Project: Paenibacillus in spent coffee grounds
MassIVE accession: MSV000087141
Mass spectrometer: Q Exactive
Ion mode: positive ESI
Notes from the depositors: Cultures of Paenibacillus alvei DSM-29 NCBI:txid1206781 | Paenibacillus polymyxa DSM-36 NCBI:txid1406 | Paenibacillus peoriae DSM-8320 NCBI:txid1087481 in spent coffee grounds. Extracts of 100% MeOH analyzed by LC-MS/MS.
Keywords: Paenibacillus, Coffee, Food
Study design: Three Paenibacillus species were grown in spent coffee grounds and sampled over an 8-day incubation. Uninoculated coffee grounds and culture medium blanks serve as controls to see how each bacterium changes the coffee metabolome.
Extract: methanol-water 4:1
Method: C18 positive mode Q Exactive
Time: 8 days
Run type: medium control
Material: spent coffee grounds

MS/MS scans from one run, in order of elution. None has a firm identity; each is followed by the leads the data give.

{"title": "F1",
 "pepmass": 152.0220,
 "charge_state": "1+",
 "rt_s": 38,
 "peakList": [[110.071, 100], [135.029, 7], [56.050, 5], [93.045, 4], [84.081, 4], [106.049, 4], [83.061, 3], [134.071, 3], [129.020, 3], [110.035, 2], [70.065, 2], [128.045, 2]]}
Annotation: Not annotated.

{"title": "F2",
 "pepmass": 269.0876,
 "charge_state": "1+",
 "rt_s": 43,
 "peakList": [[137.046, 100, "C5H5N4O+ (*n1cnc2c(=O)nc[nH]c21)"], [110.071, 23, "C5H8N3+ (loss of C5H5NO5)"], [156.077, 21, "C6H10N3O2+ (loss of C4H3NO3)"], [223.119, 3], [114.055, 2], [136.062, 2]]}
Annotation: Likely Inosine, O=c1nc[nH]c2c1ncn2C1OC(CO)C(O)C1O (C10H12N4O5, [M+H]+). Likely class: Purine nucleosides.
Candidates for C10H12N4O5 [M+H]+, with the chance of each: Inosine, O=c1nc[nH]c2c1ncn2C1OC(CO)C(O)C1O, p=0.73; Allopurinol riboside, OCC1OC(n2ncc3c(O)ncnc32)C(O)C1O, p=0.10; other, p=0.17

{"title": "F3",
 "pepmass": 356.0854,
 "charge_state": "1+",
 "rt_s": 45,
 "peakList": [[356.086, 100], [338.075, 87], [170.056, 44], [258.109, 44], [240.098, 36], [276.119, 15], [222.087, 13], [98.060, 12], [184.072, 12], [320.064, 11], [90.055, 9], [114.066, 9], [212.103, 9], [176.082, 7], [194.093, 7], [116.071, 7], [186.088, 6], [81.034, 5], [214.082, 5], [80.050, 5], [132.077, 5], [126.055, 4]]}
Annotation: Losses from the precursor: H2O to 338.075, 2 H2O to 320.064, HPO3 to 276.119, H3PO4 to 258.109. Fragments with one fitting formula: 170.056 C6H8N3O3+, 126.055 C6H8NO2+, 116.071 C5H10NO2+, 114.066 C4H8N3O+, 98.060 C5H8NO+, 90.055 C3H8NO2+, 81.034 C5H5O+, 80.050 C5H6N+. Candidate ion formulas, none certain: C10H19N3O9P+ (score 0.50, explains 87%); C11H19ClN3O8+ (score 0.27, explains 100%).

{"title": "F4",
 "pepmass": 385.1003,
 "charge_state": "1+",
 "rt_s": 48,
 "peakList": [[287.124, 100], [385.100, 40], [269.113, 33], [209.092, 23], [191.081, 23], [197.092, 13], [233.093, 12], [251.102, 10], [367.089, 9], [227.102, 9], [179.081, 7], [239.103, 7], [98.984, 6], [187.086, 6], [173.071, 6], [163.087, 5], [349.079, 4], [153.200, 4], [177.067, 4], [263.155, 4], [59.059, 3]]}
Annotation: Losses from the precursor: H3PO4 to 287.124. Candidate ion formulas, none certain: C14H22KN2O8+ (score 0.21, explains 79%).

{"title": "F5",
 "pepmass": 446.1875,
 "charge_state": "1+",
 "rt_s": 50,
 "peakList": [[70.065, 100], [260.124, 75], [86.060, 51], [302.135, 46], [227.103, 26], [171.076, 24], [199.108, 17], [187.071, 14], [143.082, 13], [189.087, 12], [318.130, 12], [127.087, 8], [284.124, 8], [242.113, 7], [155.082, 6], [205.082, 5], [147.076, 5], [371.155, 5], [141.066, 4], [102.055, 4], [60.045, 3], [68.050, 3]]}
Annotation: Fragments with one fitting formula: 171.076 C7H11N2O3+, 155.082 C7H11N2O2+, 147.076 C5H11N2O3+, 143.082 C6H11N2O2+, 127.087 C6H11N2O+, 86.060 C4H8NO+, 70.065 C4H8N+. Often a marker: 70.065 (proline immonium); isomers are possible. Candidate ion formulas, none certain: C17H28N5O9+ (score 0.10, explains 100%).

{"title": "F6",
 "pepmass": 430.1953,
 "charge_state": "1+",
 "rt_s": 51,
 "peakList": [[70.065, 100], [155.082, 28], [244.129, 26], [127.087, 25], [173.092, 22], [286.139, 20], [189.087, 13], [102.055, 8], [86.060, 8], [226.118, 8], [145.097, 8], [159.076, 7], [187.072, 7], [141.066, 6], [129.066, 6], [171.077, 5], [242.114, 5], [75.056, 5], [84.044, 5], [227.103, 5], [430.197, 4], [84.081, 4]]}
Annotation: Fragments with one fitting formula: 173.092 C7H13N2O3+, 171.077 C7H11N2O3+, 159.076 C6H11N2O3+, 155.082 C7H11N2O2+, 145.097 C6H13N2O2+, 141.066 C6H9N2O2+, 129.066 C5H9N2O2+, 127.087 C6H11N2O+, 102.055 C4H8NO2+, 86.060 C4H8NO+, 70.065 C4H8N+. Often a marker: 70.065 (proline immonium); isomers are possible. Candidate ion formulas, none certain: C20H29N3NaO6+ (score 0.11, explains 100%).

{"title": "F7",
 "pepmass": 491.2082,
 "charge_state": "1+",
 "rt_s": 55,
 "peakList": [[173.056, 100, "C6H9N2O4+"], [248.124, 83, "C9H18N3O5+"], [70.065, 83, "C4H8N+"], [159.077, 82, "C6H11N2O3+"], [145.061, 51, "C5H9N2O3+"], [147.076, 51, "C5H11N2O3+"], [199.072, 44, "C8H11N2O4+"], [173.092, 43, "C7H13N2O3+"], [345.141, 40, "C13H21N4O7+ (loss of C5H10N2O3)"], [127.050, 38, "C5H7N2O2+"], [74.060, 38, "C3H8NO+"], [327.129, 32], [244.093, 31, "C9H14N3O5+"], [131.082, 28, "C5H11N2O2+"], [84.045, 26, "C4H6NO+"], [90.055, 21, "C3H8NO2+"], [127.087, 20, "C6H11N2O+"], [299.135, 19], [145.097, 19, "C6H13N2O2+"], [230.114, 18, "C9H16N3O4+"], [155.081, 17, "C7H11N2O2+"], [141.066, 17, "C6H9N2O2+"]]}
Annotation: Tentative composition C18H31N6O10+.

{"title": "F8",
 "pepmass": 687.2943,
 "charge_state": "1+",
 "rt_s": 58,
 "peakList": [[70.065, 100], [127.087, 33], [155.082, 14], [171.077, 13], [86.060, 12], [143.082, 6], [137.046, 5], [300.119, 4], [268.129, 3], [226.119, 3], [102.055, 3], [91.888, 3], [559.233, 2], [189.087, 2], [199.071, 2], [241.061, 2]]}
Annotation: Fragments with one fitting formula: 171.077 C7H11N2O3+, 155.082 C7H11N2O2+, 143.082 C6H11N2O2+, 127.087 C6H11N2O+, 86.060 C4H8NO+, 70.065 C4H8N+. Often a marker: 70.065 (proline immonium); isomers are possible.

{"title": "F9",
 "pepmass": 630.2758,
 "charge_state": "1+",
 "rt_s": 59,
 "peakList": [[70.065, 100, "C4H8N+"], [444.209, 51, "C18H30N5O8+ (loss of C7H10N2O4)"], [274.140, 44, "C11H20N3O5+"], [86.060, 37, "C4H8NO+"], [171.077, 35, "C7H11N2O3+"], [143.082, 18, "C6H11N2O2+"], [199.108, 16, "C9H15N2O3+"], [171.113, 16, "C8H15N2O2+"], [127.087, 16, "C6H11N2O+"], [256.129, 14, "C11H18N3O4+"], [159.077, 13, "C6H11N2O3+"], [155.081, 11, "C7H11N2O2+"], [177.087, 10, "C6H13N2O4+"], [331.161, 9, "C13H23N4O6+"], [157.097, 8, "C7H13N2O2+"], [187.071, 8, "C7H11N2O4+"], [141.066, 8, "C6H9N2O2+"], [351.167, 7], [502.235, 7, "C17H36N5O12+ (loss of C8H4N2)"], [137.046, 6, "C5H5N4O+"], [238.118, 6, "C11H16N3O3+"], [71.069, 5]]}
Annotation: Ion C25H40N7O12+, likely [M+H]+ of C25H39N7O12; structure open. Likely class: Polypeptides.
Candidates for C25H39N7O12 [M+H]+, with the chance of each: CC(O)C(NC(=O)C1CCCN1C(=O)CNC(=O)C1CC(O)CN1C(=O)C(CCC(=O)O)NC(=O)CN)C(=O)NCC(=O)O (in silico), p=0.15; other, p=0.85

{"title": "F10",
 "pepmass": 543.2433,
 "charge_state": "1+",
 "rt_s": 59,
 "peakList": [[70.065, 100, "C4H8N+"], [187.108, 54, "C8H15N2O3+"], [171.076, 34, "C7H11N2O3+"], [357.179, 29], [86.060, 28, "C4H8NO+"], [127.087, 26, "C6H11N2O+"], [189.087, 20, "C7H13N2O4+"], [155.082, 18, "C7H11N2O2+"], [143.081, 15, "C6H11N2O2+"], [199.108, 13, "C9H15N2O3+"], [227.102, 12, "C10H15N2O4+"], [373.172, 11, "C15H25N4O7+ (loss of C7H10N2O3)"], [152.057, 9, "C5H6N5O+"], [141.102, 8, "C7H13N2O+"], [244.130, 8, "C10H18N3O4+"], [226.119, 8, "C10H16N3O3+"], [543.241, 7, "precursor"], [129.103, 5, "C6H13N2O+"], [90.055, 5, "C3H8NO2+"], [141.066, 5, "C6H9N2O2+"], [84.045, 5, "C4H6NO+"], [284.125, 5]]}
Annotation: Ion C22H35N6O10+, likely [M+H]+ of C22H34N6O10; structure open.
Candidates for C22H34N6O10 [M+H]+, with the chance of each: CC(NC(=O)C1CCCN1C(=O)CNC(=O)C1CC(O)CN1C(=O)C(CCC(=O)O)NC(=O)CN)C(=O)O (in silico), p=0.19; other, p=0.81

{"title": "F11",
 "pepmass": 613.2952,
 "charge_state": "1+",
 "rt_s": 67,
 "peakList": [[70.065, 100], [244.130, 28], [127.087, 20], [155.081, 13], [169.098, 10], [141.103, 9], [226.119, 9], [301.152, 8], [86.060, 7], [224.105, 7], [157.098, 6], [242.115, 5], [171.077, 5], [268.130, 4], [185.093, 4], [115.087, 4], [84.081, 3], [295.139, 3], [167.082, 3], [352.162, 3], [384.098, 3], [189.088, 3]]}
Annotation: Fragments with one fitting formula: 169.098 C8H13N2O2+, 155.081 C7H11N2O2+, 127.087 C6H11N2O+, 86.060 C4H8NO+, 70.065 C4H8N+. Often a marker: 70.065 (proline immonium); isomers are possible.

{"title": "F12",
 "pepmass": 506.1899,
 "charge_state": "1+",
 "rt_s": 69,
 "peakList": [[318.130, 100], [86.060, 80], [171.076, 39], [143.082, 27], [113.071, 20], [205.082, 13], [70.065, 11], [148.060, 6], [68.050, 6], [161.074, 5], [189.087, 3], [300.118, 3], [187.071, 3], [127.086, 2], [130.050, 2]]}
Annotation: Fragments with one fitting formula: 171.076 C7H11N2O3+, 148.060 C5H10NO4+, 143.082 C6H11N2O2+, 113.071 C5H9N2O+, 86.060 C4H8NO+, 70.065 C4H8N+, 68.050 C4H6N+. Candidate ion formulas, none certain: C25H29N3NaO7+ (score 0.08, explains 95%).

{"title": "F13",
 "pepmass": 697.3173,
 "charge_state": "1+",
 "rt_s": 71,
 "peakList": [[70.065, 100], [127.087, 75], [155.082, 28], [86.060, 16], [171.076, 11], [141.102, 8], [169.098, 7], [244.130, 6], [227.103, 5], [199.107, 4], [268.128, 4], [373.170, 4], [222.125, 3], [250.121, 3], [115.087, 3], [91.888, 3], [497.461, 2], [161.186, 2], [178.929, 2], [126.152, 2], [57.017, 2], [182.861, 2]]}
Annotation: Fragments with one fitting formula: 171.076 C7H11N2O3+, 169.098 C8H13N2O2+, 155.082 C7H11N2O2+, 141.102 C7H13N2O+, 127.087 C6H11N2O+, 86.060 C4H8NO+, 70.065 C4H8N+. Often a marker: 70.065 (proline immonium); isomers are possible. Candidate ion formulas, none certain: C33H49N2O14+ (score 0.10, explains 81%).

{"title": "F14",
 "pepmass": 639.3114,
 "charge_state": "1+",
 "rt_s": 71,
 "peakList": [[70.065, 100, "C4H8N+"], [127.087, 87, "C6H11N2O+"], [155.082, 33, "C7H11N2O2+"], [171.076, 28, "C7H11N2O3+"], [86.060, 20, "C4H8NO+"], [141.102, 19, "C7H13N2O+"], [268.130, 13], [169.097, 12, "C8H13N2O2+"], [315.165, 10, "C12H27O9+"], [226.119, 9, "C10H16N3O3+"], [173.092, 9, "C7H13N2O3+"], [143.081, 6, "C6H11N2O2+"], [250.119, 6, "C12H16N3O3+"], [228.098, 6, "C9H14N3O4+"], [339.166, 6], [311.171, 5], [396.188, 5, "C17H26N5O6+"], [244.129, 4, "C10H18N3O4+"], [116.071, 4], [325.150, 4], [485.233, 3], [211.108, 3]]}
Annotation: Ion C27H43N8O10+, likely [M+H]+ of C27H42N8O10; structure open. Likely class: Polypeptides.
Candidates for C27H42N8O10 [M+H]+, with the chance of each: CC(NC(=O)CNC(=O)C(C)NC(=O)C1CCCN1C(=O)CNC(=O)C1CC(O)CN1C(=O)C1CCCN1C(=O)CN)C(=O)O (in silico), p=0.15; other, p=0.85

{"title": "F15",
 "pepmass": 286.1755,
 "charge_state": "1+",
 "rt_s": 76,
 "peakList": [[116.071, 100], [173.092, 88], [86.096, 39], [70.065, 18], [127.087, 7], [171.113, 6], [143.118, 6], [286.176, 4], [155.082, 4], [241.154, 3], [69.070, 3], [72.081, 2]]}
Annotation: Fragments with one fitting formula: 173.092 C7H13N2O3+, 171.113 C8H15N2O2+, 143.118 C7H15N2O+, 127.087 C6H11N2O+, 116.071 C5H10NO2+, 86.096 C5H12N+, 70.065 C4H8N+. Often a marker: 86.096 (leucine or isoleucine immonium), 70.065 (proline immonium); isomers are possible. Candidate ion formulas, none certain: C13H24N3O4+ (score 0.30, explains 98%). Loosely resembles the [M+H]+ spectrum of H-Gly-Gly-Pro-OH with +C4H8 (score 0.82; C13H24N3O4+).

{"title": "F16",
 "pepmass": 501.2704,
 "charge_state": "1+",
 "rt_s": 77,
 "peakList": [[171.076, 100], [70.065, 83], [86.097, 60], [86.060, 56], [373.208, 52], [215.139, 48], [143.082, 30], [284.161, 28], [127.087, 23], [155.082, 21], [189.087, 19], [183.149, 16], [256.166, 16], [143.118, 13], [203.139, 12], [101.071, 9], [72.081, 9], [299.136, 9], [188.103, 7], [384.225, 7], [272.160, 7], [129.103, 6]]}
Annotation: Fragments with one fitting formula: 171.076 C7H11N2O3+, 155.082 C7H11N2O2+, 143.118 C7H15N2O+, 143.082 C6H11N2O2+, 129.103 C6H13N2O+, 127.087 C6H11N2O+, 101.071 C4H9N2O+, 86.097 C5H12N+, 86.060 C4H8NO+, 72.081 C4H10N+, 70.065 C4H8N+. Often a marker: 86.097 (leucine or isoleucine immonium), 70.065 (proline immonium); isomers are possible. Candidate ion formulas, none certain: C26H37N4O6+ (score 0.30, explains 100%).

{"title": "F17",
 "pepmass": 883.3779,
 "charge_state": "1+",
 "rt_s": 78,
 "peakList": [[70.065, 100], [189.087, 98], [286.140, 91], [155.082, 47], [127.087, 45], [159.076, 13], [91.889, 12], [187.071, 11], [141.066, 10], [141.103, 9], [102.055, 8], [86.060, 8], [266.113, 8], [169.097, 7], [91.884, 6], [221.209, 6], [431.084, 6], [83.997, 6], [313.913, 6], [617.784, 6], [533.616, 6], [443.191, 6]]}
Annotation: Fragments with one fitting formula: 169.097 C8H13N2O2+, 159.076 C6H11N2O3+, 155.082 C7H11N2O2+, 141.103 C7H13N2O+, 141.066 C6H9N2O2+, 127.087 C6H11N2O+, 102.055 C4H8NO2+, 86.060 C4H8NO+, 70.065 C4H8N+. Often a marker: 70.065 (proline immonium); isomers are possible.

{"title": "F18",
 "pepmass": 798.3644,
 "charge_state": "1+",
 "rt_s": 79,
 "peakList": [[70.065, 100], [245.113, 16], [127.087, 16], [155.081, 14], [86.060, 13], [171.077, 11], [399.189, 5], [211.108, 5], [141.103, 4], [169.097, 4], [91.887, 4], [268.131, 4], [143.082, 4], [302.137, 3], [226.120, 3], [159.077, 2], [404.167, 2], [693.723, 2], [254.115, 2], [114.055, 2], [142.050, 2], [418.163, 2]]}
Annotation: Fragments with one fitting formula: 171.077 C7H11N2O3+, 155.081 C7H11N2O2+, 127.087 C6H11N2O+, 86.060 C4H8NO+, 70.065 C4H8N+. Often a marker: 70.065 (proline immonium); isomers are possible.

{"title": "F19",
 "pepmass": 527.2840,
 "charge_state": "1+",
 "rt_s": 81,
 "peakList": [[70.065, 100, "C4H8N+"], [127.087, 83, "C6H11N2O+"], [155.082, 58, "C7H11N2O2+"], [217.119, 42, "C9H17N2O4+"], [256.129, 24, "C11H18N3O4+"], [72.081, 18, "C4H10N+"], [274.139, 16, "C11H20N3O5+"], [169.133, 9, "C9H17N2O+"], [311.174, 8], [236.139, 8, "C12H18N3O2+"], [86.060, 7, "C4H8NO+"], [254.150, 7, "C12H20N3O3+"], [173.092, 7, "C7H13N2O3+"], [187.072, 5], [212.102, 5, "C9H14N3O3+"], [283.177, 5, "C13H23N4O3+"], [199.108, 4, "C9H15N2O3+"], [527.284, 4, "precursor"], [226.155, 4], [187.108, 4], [84.081, 3], [86.097, 3]]}
Annotation: Tentative composition C23H39N6O8+.

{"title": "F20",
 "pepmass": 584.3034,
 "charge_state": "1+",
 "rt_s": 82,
 "peakList": [[286.140, 100, "C12H20N3O5+"], [70.065, 70, "C4H8N+"], [189.087, 65, "C7H13N2O4+"], [127.087, 42, "C6H11N2O+"], [155.082, 28, "C7H11N2O2+"], [143.118, 27, "C7H15N2O+"], [86.097, 14, "C5H12N+"], [86.060, 12, "C4H8NO+"], [343.162, 11, "C14H23N4O6+"], [171.113, 9, "C8H15N2O2+"], [414.199, 9, "C17H28N5O7+ (loss of C8H14N2O2)"], [171.076, 8, "C7H11N2O3+"], [283.140, 6, "C12H19N4O4+"], [172.108, 6, "C7H14N3O2+"], [368.229, 6], [244.130, 5], [226.119, 4, "C10H16N3O3+"], [115.087, 4], [396.225, 3], [268.129, 3], [255.144, 3], [299.170, 2]]}
Annotation: Tentative composition C25H42N7O9+.

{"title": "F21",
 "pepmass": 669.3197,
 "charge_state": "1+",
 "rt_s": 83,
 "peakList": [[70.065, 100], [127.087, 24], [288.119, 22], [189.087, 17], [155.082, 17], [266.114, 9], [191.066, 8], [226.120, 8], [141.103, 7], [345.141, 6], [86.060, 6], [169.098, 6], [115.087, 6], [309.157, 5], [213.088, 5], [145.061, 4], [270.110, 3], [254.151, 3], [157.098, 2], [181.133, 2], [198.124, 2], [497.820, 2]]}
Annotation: Fragments with one fitting formula: 155.082 C7H11N2O2+, 141.103 C7H13N2O+, 127.087 C6H11N2O+, 115.087 C5H11N2O+, 86.060 C4H8NO+, 70.065 C4H8N+. Often a marker: 70.065 (proline immonium); isomers are possible.

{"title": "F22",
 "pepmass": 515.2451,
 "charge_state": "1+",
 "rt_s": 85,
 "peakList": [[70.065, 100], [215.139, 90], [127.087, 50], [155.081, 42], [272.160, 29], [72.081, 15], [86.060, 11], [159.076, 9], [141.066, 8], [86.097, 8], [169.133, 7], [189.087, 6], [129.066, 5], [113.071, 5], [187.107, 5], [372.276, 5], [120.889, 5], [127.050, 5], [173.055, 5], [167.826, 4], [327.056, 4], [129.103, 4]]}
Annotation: Fragments with one fitting formula: 169.133 C9H17N2O+, 159.076 C6H11N2O3+, 155.081 C7H11N2O2+, 141.066 C6H9N2O2+, 129.066 C5H9N2O2+, 127.087 C6H11N2O+, 113.071 C5H9N2O+, 86.097 C5H12N+, 86.060 C4H8NO+, 72.081 C4H10N+, 70.065 C4H8N+. Often a marker: 70.065 (proline immonium); isomers are possible. Candidate ion formulas, none certain: C20H39N2O13+ (score 0.48, explains 82%).
